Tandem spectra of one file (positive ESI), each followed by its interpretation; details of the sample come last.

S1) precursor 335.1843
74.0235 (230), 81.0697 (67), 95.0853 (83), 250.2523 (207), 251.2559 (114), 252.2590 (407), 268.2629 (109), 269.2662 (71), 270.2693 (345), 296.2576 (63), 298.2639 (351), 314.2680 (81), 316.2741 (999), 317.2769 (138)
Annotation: Composition C19H27O5+; not identified further. A better scan would help confirm this. Some main peaks are unassigned, so the spectrum may be mixed. Retention 4.8 min.

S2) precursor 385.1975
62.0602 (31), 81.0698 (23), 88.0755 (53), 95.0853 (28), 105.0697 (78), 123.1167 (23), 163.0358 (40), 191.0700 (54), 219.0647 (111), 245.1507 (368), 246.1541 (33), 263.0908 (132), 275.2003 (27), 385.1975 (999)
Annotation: Ion formula probably C21H30NaO5+. (p = 0.83). Retention 4.8 min.
Fragment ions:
  385.1975 C21H30NaO5+ precursor
  275.2003 C18H27O2+
  263.0908 C14H15O5+
  245.1507 C14H22NaO2+
  219.0647 C12H11O4+
  191.0700 C11H11O3+
  163.0358 C7H8NaO3+
  123.1167 C9H15+
  105.0697 C8H9+
  95.0853 C7H11+
  81.0698 C6H9+

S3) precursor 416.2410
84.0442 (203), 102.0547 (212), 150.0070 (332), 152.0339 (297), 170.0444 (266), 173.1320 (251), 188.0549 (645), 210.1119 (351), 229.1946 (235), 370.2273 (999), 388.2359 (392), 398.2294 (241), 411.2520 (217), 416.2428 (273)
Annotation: C24H34NO5+; most likely C24H33NO5 as [M+H]+. No structure assigned. (p = 0.92). Retention 4.9 min.
Fragment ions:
  416.2428 C24H34NO5+ precursor
  229.1946 C17H25+
  210.1119 C11H16NO3+
  188.0549 C7H10NO5+
  173.1320 C13H17+
  170.0444 C7H8NO4+
  152.0339 C7H6NO3+
  102.0547 C4H8NO2+
  84.0442 C4H6NO+

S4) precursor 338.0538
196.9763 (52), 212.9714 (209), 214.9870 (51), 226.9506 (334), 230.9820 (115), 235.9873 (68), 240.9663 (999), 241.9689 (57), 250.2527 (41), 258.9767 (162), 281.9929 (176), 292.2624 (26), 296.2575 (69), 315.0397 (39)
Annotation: Reads as inorganic or metal-containing ion. (p = 0.80). Retention 4.9 min.

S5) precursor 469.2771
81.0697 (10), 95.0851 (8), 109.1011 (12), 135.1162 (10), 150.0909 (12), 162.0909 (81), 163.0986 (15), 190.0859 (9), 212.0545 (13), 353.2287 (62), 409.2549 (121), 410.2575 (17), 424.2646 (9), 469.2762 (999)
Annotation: Low-mass fragments fit 150.0909 C9H12NO+, 135.1162 C10H15+, 109.1011 C8H13+, 95.0851 C7H11+, 81.0697 C6H9+. Retention 4.9 min.

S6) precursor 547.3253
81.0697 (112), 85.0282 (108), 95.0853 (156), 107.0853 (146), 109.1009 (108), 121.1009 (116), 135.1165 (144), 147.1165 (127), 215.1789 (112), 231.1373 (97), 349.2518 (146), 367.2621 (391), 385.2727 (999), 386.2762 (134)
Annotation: C31H47O8+; most likely C31H46O8 as [M+H]+. No structure assigned. (p = 0.85). Retention 4.9 min.
Fragment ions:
  385.2727 C25H37O3+
  367.2621 C25H35O2+
  349.2518 C25H33O+
  231.1373 C15H19O2+
  215.1789 C16H23+
  147.1165 C11H15+
  135.1165 C10H15+
  109.1009 C8H13+
  107.0853 C8H11+
  95.0853 C7H11+
  85.0282 C4H5O2+
  81.0697 C6H9+

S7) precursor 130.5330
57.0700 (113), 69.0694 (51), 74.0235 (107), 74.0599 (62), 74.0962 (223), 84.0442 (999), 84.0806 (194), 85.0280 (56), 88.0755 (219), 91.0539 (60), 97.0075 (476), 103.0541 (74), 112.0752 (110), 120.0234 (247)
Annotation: Unknown. Retention 4.9 min.

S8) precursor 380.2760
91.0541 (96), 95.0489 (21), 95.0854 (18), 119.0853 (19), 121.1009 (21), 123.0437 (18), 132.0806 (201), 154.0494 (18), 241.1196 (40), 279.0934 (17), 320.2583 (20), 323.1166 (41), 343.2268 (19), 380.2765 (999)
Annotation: Tentatively the lipid NAE 18:1;O2 (C20H39NO4, [M+Na]+). Another ion of the same compound would help confirm this. (p = 0.51). Retention 5.0 min.
Fragment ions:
  380.2765 C20H39NNaO4+ precursor
  320.2583 C20H34NO2+
  132.0806 C9H10N+
  123.0437 C7H7O2+
  119.0853 C9H11+
  95.0854 C7H11+
  95.0489 C6H7O+
  91.0541 C7H7+

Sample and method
Sample origin: Alternaria
Mass spectrometer: Q Exactive
Study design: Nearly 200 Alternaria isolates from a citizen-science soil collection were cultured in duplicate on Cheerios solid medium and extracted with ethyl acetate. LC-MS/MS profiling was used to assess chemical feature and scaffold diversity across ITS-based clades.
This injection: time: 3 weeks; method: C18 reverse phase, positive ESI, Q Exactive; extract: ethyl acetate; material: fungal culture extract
Data set: Chemical and Genetic Fungal Diversity
Accession: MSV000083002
